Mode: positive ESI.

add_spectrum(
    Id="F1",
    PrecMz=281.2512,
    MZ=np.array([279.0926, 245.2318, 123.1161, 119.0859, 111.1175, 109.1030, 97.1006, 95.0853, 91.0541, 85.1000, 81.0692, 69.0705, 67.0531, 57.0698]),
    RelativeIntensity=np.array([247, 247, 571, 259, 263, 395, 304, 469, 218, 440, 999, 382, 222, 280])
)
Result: The ion is C18H33O2+. Observed at 491 s.

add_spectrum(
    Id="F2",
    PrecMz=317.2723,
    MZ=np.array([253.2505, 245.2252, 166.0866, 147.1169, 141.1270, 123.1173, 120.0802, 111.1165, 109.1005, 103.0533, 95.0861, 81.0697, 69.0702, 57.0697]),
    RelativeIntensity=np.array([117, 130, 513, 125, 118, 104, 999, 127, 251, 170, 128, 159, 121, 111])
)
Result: By mass alone: 111.1165 C8H15+, 109.1005 C8H13+, 103.0533 C8H7+, 95.0861 C7H11+, 81.0697 C6H9+, 69.0702 C5H9+, 57.0697 C4H9+. Observed at 493 s.

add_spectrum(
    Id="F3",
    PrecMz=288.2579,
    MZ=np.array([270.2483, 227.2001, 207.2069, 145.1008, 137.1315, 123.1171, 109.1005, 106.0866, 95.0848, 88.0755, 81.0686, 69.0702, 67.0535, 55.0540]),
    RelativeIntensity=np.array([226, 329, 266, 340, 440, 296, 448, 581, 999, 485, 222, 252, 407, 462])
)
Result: Best ion formula, uncertain: C16H34NO3+. Observed at 496 s.
Assigned peaks: 55.0540 = C4H7+; 67.0535 = C5H7+; 69.0702 = C5H9+; 81.0686 = C6H9+; 88.0755 = C4H10NO+; 95.0848 = C7H11+; 106.0866 = C4H12NO2+; 109.1005 = C8H13+; 123.1171 = C9H15+; 137.1315 = C10H17+; 145.1008 = C11H13+; 227.2001 = C14H27O2+
Structure candidates for C16H33NO3 [M+H]+, most likely first: Lauryl diethanolamide, CCCCCCCCCCCC(=O)N(CCO)CCO 0.10; something else 0.90

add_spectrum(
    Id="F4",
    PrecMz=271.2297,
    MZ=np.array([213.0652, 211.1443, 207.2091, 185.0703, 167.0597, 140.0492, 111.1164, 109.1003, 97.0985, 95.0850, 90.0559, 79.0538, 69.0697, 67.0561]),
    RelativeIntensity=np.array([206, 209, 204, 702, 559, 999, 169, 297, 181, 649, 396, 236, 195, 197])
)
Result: Best ion formula, uncertain: C16H31O3+. A better scan would help confirm this. Some main peaks are unassigned, so the spectrum may be mixed. Observed at 499 s.

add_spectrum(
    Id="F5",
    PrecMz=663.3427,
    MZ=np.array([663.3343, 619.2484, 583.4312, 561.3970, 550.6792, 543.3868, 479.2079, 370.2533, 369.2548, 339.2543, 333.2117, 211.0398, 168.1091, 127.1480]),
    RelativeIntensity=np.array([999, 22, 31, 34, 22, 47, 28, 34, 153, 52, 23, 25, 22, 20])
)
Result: By mass alone: 127.1480 C9H19+. Observed at 502 s.

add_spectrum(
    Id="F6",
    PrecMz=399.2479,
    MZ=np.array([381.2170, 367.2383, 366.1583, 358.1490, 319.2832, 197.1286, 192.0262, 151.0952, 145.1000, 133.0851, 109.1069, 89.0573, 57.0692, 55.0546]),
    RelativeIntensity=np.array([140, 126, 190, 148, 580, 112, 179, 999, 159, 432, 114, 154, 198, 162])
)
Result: By mass alone: 57.0692 C4H9+, 55.0546 C4H7+. Observed at 475 s.

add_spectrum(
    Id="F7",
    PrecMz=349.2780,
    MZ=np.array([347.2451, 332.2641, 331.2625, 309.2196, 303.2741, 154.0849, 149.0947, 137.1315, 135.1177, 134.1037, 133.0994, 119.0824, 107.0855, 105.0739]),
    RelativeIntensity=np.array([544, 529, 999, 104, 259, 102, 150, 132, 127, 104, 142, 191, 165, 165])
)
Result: The ion is C22H37O3+. Observed at 494 s.

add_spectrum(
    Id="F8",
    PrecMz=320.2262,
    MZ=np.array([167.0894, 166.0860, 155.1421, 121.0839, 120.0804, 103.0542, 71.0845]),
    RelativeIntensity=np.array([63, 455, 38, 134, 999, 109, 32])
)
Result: [M+H]+ of C19H29NO3, probably Phe-C10:0, CCCCCCCCCC(=O)NC(Cc1ccccc1)C(=O)O. Observed at 489 s.
Assigned peaks: 103.0542 = C8H7+; 120.0804 = C8H10N+ phenylalanine immonium; 166.0860 = C9H12NO2+
Structure candidates for C19H29NO3 [M+H]+, most likely first: Phe-C10:0, CCCCCCCCCC(=O)NC(Cc1ccccc1)C(=O)O 0.78; something else 0.22

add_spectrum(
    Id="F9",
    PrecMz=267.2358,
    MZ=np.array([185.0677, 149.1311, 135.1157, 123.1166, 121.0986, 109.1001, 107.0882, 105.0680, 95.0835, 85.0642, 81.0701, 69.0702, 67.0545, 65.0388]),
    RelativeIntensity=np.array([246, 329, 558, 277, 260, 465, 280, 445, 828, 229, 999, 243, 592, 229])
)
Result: Best ion formula, uncertain: C17H31O2+. Some main peaks are unassigned, so the spectrum may be mixed. Observed at 504 s.

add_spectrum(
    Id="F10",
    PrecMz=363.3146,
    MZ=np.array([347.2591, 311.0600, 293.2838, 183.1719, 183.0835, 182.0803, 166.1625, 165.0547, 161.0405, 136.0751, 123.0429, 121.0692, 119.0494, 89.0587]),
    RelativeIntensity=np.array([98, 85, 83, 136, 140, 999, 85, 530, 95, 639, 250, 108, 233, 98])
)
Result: By mass alone: 89.0587 C4H9O2+. Observed at 481 s.

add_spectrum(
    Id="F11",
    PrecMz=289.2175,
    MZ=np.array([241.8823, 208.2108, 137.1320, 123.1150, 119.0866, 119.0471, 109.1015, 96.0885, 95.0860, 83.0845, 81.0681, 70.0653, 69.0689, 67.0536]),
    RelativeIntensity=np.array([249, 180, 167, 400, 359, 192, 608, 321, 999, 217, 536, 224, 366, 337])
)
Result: By mass alone: 137.1320 C10H17+, 109.1015 C8H13+, 95.0860 C7H11+, 83.0845 C6H11+, 70.0653 C4H8N+, 69.0689 C5H9+, 67.0536 C5H7+. Commonly read as 70.0653 (proline immonium), though other structures fit. Observed at 504 s.

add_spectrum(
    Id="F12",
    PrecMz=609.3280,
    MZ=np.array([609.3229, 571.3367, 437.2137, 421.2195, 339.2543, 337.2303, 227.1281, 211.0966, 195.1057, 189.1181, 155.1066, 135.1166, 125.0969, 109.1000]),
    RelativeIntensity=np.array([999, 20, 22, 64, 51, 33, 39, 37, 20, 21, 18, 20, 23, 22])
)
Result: Best ion formula, uncertain: C30H50NaO11+. This ion alone may not settle the call. Observed at 487 s.
Assigned peaks: 109.1000 = C8H13+; 125.0969 = C8H13O+; 135.1166 = C10H15+; 155.1066 = C9H15O2+; 211.0966 = C11H15O4+; 227.1281 = C12H19O4+; 339.2543 = C20H35O4+; 609.3229 = C30H50NaO11+ (precursor)

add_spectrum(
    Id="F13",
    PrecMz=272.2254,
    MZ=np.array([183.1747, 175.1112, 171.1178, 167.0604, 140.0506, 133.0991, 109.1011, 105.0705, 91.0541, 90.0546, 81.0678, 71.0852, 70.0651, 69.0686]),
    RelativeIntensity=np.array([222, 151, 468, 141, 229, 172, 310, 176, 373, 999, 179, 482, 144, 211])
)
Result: The ion is C15H30NO3+. Observed at 486 s.

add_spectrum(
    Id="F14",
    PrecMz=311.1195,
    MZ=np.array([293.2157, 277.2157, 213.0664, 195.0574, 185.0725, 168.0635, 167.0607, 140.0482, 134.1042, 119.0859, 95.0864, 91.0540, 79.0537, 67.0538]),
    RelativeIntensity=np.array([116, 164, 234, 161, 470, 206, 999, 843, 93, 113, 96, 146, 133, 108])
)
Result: By mass alone: 119.0859 C9H11+, 95.0864 C7H11+, 91.0540 C7H7+, 79.0537 C6H7+, 67.0538 C5H7+. Observed at 473 s.

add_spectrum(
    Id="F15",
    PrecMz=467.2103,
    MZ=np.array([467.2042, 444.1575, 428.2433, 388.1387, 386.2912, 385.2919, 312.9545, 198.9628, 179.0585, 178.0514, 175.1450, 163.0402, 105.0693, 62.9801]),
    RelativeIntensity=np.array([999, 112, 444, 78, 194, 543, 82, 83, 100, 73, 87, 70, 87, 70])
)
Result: By mass alone: 105.0693 C8H9+. Observed at 476 s.

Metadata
Mass spectrometer: Xevo G2 Q-Tof
Run type: medium control
Title: Stachybotrys at
Repository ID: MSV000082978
